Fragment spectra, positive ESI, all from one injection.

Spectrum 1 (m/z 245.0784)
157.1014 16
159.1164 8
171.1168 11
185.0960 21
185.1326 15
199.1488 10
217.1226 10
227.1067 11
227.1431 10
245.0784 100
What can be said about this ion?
Ion formula probably C12H14NaO4+. Eluted at 8.9 min.

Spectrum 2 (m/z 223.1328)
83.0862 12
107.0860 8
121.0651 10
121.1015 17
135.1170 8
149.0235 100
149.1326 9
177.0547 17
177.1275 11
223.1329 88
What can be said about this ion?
Likely formula C13H18O3 ([M+H]+, ion C13H19O3+). Eluted at 9.0 min.

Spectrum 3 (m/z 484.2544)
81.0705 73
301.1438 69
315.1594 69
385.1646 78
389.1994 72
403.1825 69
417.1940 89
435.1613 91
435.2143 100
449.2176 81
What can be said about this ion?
Ion formula probably C24H38NO9+. Eluted at 9.1 min.

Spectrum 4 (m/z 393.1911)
213.1274 67 C15H17O+
241.1220 76 C16H17O2+
255.1377 89 C17H19O2+
273.1489 67 C17H21O3+
283.1331 64 C18H19O3+
301.1437 90 C18H21O4+ (loss of C3H8O3)
315.1591 79 C19H23O4+ (loss of C2H6O3)
333.1695 63 C19H25O5+ (loss of C2H4O2)
361.1648 68 C20H25O6+ (loss of CH4O)
393.1936 100 C21H29O7+ (precursor)
Annotation?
Likely formula C21H28O7 ([M+H]+, ion C21H29O7+). (p = 0.81). Eluted at 9.2 min.

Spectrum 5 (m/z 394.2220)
271.1692 38 C18H23O2+
281.1554 32 C19H21O2+
285.1486 40 C18H21O3+
299.1641 66 C19H23O3+ (loss of C2H9NO3)
317.1753 48 C19H25O4+ (loss of C2H7NO2)
327.1590 71 C20H23O4+ (loss of CH9NO2)
331.1906 55 C20H27O4+ (loss of CH5NO2)
345.1690 100
359.1857 69 C21H27O5+ (loss of H2O + NH3)
377.1964 88 C21H29O6+ (loss of NH3)
Identity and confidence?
Likely formula C21H28O6 ([M+NH4]+, ion C21H32NO6+). (p = 0.98). Eluted at 9.2 min.

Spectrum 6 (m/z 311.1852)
111.0428 4
153.0546 9 C8H9O3+
181.0494 4 C9H9O4+
181.1221 3
191.1065 6 C12H15O2+
209.1171 100 C12H17O3+
237.1120 72 C13H17O4+ (loss of C4H10O)
255.1225 12 C13H19O5+ (loss of C4H8)
293.1749 5 C17H25O4+ (loss of H2O)
311.1882 4 C17H27O5+ (precursor)
Annotation?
Likely formula C17H26O5 ([M+H]+, ion C17H27O5+). (p = 0.83). Eluted at 9.2 min.

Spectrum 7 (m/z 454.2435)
285.1490 44
299.1643 52
327.1591 76 C20H23O4+
345.1324 43
345.1699 56 C20H25O5+
359.1855 75 C21H27O5+ (loss of C2H9NO3)
373.1659 45 C21H25O6+ (loss of C2H11NO2)
387.1798 79 C22H27O6+ (loss of CH9NO2)
405.1952 100
419.2089 44 C23H31O7+ (loss of H2O + NH3)
What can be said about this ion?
Likely formula C23H32O8 ([M+NH4]+, ion C23H36NO8+). (p = 0.97). Eluted at 9.2 min.

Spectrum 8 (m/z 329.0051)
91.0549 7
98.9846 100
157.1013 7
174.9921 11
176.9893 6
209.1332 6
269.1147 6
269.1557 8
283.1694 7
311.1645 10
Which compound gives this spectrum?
Ranked ion formulas (unconfirmed): C12H10O9P+ 0.11. By mass alone: 91.0549 C7H7+. Eluted at 9.3 min.

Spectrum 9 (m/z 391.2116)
149.0234 100 C8H5O3+
271.1334 8 C17H19O3+
285.1489 8 C18H21O3+
299.1282 9
299.1645 8 C19H23O3+ (loss of C3H8O3)
313.1805 8 C20H25O3+ (loss of C2H6O3)
341.1757 8 C21H25O4+ (loss of CH6O2)
359.1860 9 C21H27O5+ (loss of CH4O)
373.2016 9 C22H29O5+ (loss of H2O)
391.2131 10 C22H31O6+ (precursor)
Best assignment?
Likely formula C22H30O6 ([M+H]+, ion C22H31O6+). (p = 0.83). Eluted at 9.4 min.

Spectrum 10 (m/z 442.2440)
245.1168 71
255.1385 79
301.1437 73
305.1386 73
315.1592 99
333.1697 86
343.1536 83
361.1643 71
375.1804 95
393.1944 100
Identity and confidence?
Likely formula C22H32O8 ([M+NH4]+, ion C22H36NO8+). Eluted at 9.4 min.

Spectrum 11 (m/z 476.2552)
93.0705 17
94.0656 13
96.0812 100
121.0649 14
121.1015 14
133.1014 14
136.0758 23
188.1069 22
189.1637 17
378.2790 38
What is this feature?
Ranked ion formulas (unconfirmed): C26H39NO5P+ 0.25. Neutral losses: H3PO4 to 378.2790. By mass alone: 136.0758 C8H10NO+, 133.1014 C10H13+, 121.1015 C9H13+, 121.0649 C8H9O+, 96.0812 C6H10N+, 94.0656 C6H8N+, 93.0705 C7H9+. Often a marker: 136.0758 (tyrosine immonium); isomers are possible. Eluted at 9.5 min.

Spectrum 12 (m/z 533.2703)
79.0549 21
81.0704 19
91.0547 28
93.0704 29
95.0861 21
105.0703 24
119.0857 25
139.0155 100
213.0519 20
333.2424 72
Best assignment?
By mass alone: 119.0857 C9H11+, 105.0703 C8H9+, 95.0861 C7H11+, 93.0704 C7H9+, 91.0547 C7H7+, 81.0704 C6H9+, 79.0549 C6H7+. Often a marker: 91.0547 (benzyl or tropylium); isomers are possible. Eluted at 9.5 min.

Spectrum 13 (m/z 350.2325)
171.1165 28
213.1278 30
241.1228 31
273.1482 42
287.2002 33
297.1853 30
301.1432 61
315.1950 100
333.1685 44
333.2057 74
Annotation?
Likely formula C20H28O4 ([M+NH4]+, ion C20H32NO4+). Eluted at 9.5 min.

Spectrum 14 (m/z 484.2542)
107.0859 58 C8H11+
119.0856 57 C9H11+
325.1434 54
343.1544 54
357.1697 85 C21H25O5+
385.1646 54 C22H25O6+ (loss of C2H13NO3)
403.1754 64 C22H27O7+ (loss of C2H11NO2)
417.1906 79 C23H29O7+ (loss of CH9NO2)
435.2046 100
448.2381 55
Best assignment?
Likely formula C24H34O9 ([M+NH4]+, ion C24H38NO9+). (p = 0.94). Eluted at 9.5 min.

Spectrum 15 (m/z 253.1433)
95.0496 6 C6H7O+
119.0858 6 C9H11+
137.0597 24 C8H9O2+
173.1325 6 C13H17+ (loss of CH4O4)
175.1373 6
179.1066 100 C11H15O2+ (loss of C3H6O2)
193.1419 9
221.1173 12 C13H17O3+ (loss of CH4O)
221.1442 20
253.1431 10 C14H21O4+ (precursor)
What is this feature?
Likely formula C14H20O4 ([M+H]+, ion C14H21O4+). (p = 0.86). Eluted at 9.6 min.

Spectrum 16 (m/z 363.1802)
225.1279 36 C16H17O+
229.1227 35 C15H17O2+
243.1382 33 C16H19O2+
271.1333 44 C17H19O3+ (loss of C3H8O3)
285.1489 41 C18H21O3+ (loss of C2H6O3)
285.1849 63 C19H25O2+ (loss of CH2O4)
331.1533 41
331.1906 100
345.2065 66
363.1798 37 C20H27O6+ (precursor)
Best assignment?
Likely formula C20H26O6 ([M+H]+, ion C20H27O6+). (p = 0.83). Eluted at 9.6 min.

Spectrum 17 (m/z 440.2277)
271.1329 49
285.1486 47
299.1281 44
313.1434 54 C19H21O4+
331.1539 65 C19H23O5+
345.1695 35 C20H25O5+ (loss of C2H9NO3)
359.1486 61 C20H23O6+ (loss of C2H11NO2)
363.1803 41 C20H27O6+ (loss of C2H7NO2)
373.1634 50
391.1733 100
Annotation?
Likely formula C22H30O8 ([M+NH4]+, ion C22H34NO8+). (p = 0.96). Eluted at 9.6 min.

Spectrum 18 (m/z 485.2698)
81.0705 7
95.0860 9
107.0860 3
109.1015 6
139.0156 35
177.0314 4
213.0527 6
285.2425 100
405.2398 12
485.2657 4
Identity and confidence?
By mass alone: 109.1015 C8H13+, 95.0860 C7H11+, 81.0705 C6H9+. Eluted at 9.7 min.

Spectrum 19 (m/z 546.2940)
81.0705 9 C6H9+
85.1017 8 C6H13+
95.0860 17 C7H11+
97.1017 6 C7H13+
109.1015 11 C8H13+
123.1170 7 C9H15+
211.2056 25 C14H27O+
229.2161 6 C14H29O2+
285.2423 100 C17H33O3+
303.2528 12 C17H35O4+
Annotation?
Tentatively the lipid SQMG 14:0 (C23H44O11S, [M+NH4]+). (p = 0.67). Eluted at 9.7 min.

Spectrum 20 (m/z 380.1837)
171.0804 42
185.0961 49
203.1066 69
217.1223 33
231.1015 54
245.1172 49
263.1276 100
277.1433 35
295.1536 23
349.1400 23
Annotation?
Probably not a sample metabolite as such: calcium adduct ion, CaC14H32N2O7+. (p = 0.52). Eluted at 9.7 min.

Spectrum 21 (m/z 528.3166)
119.0857 57 C9H11+
131.0856 53 C10H11+
133.1013 51 C10H13+
145.1012 46 C11H13+
159.1169 46 C12H15+
173.1325 50 C13H17+
215.1794 100 C16H23+
229.1951 42 C17H25+
239.1794 60 C18H23+
257.1898 56 C18H25O+
What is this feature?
Ion formula probably C27H46NO9+. (p = 0.60). Eluted at 9.7 min.

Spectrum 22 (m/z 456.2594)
104.1073 74
133.1014 40 C10H13+
171.1168 40 C13H15+
269.1535 54
297.1483 47
315.1589 52
329.1751 61 C20H25O4+
375.1806 50 C21H27O6+ (loss of C2H11NO2)
389.1971 48 C22H29O6+ (loss of CH9NO2)
407.2123 100
Best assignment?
Composition C23H38NO8+; not identified further. (p = 0.99). Eluted at 9.8 min.

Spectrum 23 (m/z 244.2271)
81.0705 12 C6H9+
83.0860 10 C6H11+
85.1017 19 C6H13+
95.0860 31 C7H11+
109.1015 23 C8H13+
123.1170 9 C9H15+
184.1203 13
226.2169 25 C14H28NO+ (loss of H2O)
227.2004 100 C14H27O2+ (loss of NH3)
244.2268 56 C14H30NO2+ (precursor)
Which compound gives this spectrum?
[M+H]+ of C14H29NO2; a weak lead is N-lauroylethanolamine, CCCCCCCCCCCC(=O)NCCO or something close to it. Class: Organonitrogen compounds. (p = 0.69). Eluted at 9.8 min.

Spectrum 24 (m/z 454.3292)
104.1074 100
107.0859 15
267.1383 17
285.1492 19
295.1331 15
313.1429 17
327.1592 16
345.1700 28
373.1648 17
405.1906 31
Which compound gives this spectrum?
Composition C22H49NO6P+; not identified further. This scan alone may not settle the call. Eluted at 9.9 min.

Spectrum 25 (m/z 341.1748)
107.0857 24 C8H11+
119.0856 26 C9H11+
133.1014 28 C10H13+
209.1540 41 C13H21O2+
217.1221 37 C14H17O2+
245.1164 33
267.1380 74 C18H19O2+ (loss of C3H6O2)
277.1447 25 C16H21O4+ (loss of C5H4)
281.1538 35 C19H21O2+ (loss of C2H4O2)
341.1743 100 C21H25O4+ (precursor)
Which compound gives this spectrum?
Ion formula probably C21H25O4+. (p = 0.72). Eluted at 9.9 min.

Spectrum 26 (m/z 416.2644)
97.0652 16 C6H9O+
129.0911 90 C7H13O2+
157.0860 24 C8H13O3+
163.0753 67 C10H11O2+
217.1224 28 C14H17O2+
247.1326 25
275.1641 22
303.1588 100 C18H23O4+
335.1851 83 C19H27O5+ (loss of C2H11NO2)
367.2131 30 C20H31O6+ (loss of CH7NO)
Identity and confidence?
Likely formula C21H34O7 ([M+NH4]+, ion C21H38NO7+). (p = 0.86). Eluted at 9.9 min.

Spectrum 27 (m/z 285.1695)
81.0704 61 C6H9+
95.0860 82 C7H11+
105.0702 57 C8H9+
119.0857 70 C9H11+
167.1066 70 C10H15O2+
169.0863 66 C9H13O3+
179.1430 60 C12H19O+
183.1166 77 C14H15+
211.1123 74
225.1278 100
Annotation?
Likely formula C15H24O5 ([M+H]+, ion C15H25O5+). (p = 0.76). Eluted at 9.9 min.

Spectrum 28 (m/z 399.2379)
95.0860 24 C7H11+
107.0861 23 C8H11+
129.0911 91 C7H13O2+
135.0805 26 C9H11O+
161.0963 23 C11H13O+
163.0753 69 C10H11O2+
217.1223 41 C14H17O2+
257.1535 26
303.1588 100 C18H23O4+ (loss of C3H12O3)
335.1852 63 C19H27O5+ (loss of C2H8O2)
Annotation?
Ion formula probably C21H35O7+. (p = 0.53). Eluted at 9.9 min.

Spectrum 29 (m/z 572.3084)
81.0705 36 C6H9+
95.0860 26 C7H11+
107.0860 20 C8H11+
121.1014 47 C9H13+
135.1168 43 C10H15+
219.2107 69 C16H27+
237.2212 96 C16H29O+
255.2318 22 C16H31O2+
311.2578 100 C19H35O3+
329.2688 36 C19H37O4+
Identity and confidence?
Likely the lipid SQMG 16:1 (C25H46O11S, [M+NH4]+). (p = 0.77). Eluted at 10.0 min.

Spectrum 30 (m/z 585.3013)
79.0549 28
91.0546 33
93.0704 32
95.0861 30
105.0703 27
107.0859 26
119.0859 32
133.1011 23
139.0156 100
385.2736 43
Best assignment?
By mass alone: 133.1011 C10H13+, 119.0859 C9H11+, 107.0859 C8H11+, 105.0703 C8H9+, 95.0861 C7H11+, 93.0704 C7H9+, 91.0546 C7H7+, 79.0549 C6H7+. Often a marker: 91.0546 (benzyl or tropylium); isomers are possible. Eluted at 10.0 min.

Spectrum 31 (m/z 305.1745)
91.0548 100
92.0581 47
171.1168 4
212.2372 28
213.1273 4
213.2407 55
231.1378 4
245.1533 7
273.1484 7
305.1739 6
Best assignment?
Composition C18H25O4+; not identified further. Eluted at 10.0 min.

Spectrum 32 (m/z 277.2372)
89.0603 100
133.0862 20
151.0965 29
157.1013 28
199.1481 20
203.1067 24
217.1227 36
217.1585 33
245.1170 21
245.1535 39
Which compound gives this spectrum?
[M+H]+ of C15H32O4; a weak lead is 2-[2-(2-nonoxyethoxy)ethoxy]ethanol, CCCCCCCCCOCCOCCOCCO or something close to it. Eluted at 10.0 min.

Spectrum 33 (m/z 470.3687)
89.0603 100 C4H9O2+
93.0703 21 C7H9+
107.0860 29 C8H11+
109.0652 22 C7H9O+
119.0857 23 C9H11+
121.1018 22 C9H13+
133.0860 57 C6H13O3+
311.1640 22
329.1744 24
389.2004 27
What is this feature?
Likely formula C23H48O8 ([M+NH4]+, ion C23H52NO8+). This scan alone may not settle the call. (p = 0.89). Eluted at 10.0 min.
Structure candidates for C23H48O8 [M+NH4]+, most likely first: CCCCCCCCCOCCOCCOCCOCCOCCOCCOCCO: 18%; none of these: 82%

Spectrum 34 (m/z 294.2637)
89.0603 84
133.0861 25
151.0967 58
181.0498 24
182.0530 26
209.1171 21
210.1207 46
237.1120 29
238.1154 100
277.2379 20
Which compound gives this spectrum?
Likely formula C15H32O4 ([M+NH4]+, ion C15H36NO4+). Some main peaks are unassigned, so the spectrum may be mixed. Eluted at 10.0 min.

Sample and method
Source given for the study: environmental samples
Mass spectrometer: Q Exactive
Study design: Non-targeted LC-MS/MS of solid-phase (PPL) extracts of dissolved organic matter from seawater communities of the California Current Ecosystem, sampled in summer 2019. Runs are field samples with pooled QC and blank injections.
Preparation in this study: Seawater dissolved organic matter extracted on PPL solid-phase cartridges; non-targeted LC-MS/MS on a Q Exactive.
Extract: PPL solid-phase extraction
Material: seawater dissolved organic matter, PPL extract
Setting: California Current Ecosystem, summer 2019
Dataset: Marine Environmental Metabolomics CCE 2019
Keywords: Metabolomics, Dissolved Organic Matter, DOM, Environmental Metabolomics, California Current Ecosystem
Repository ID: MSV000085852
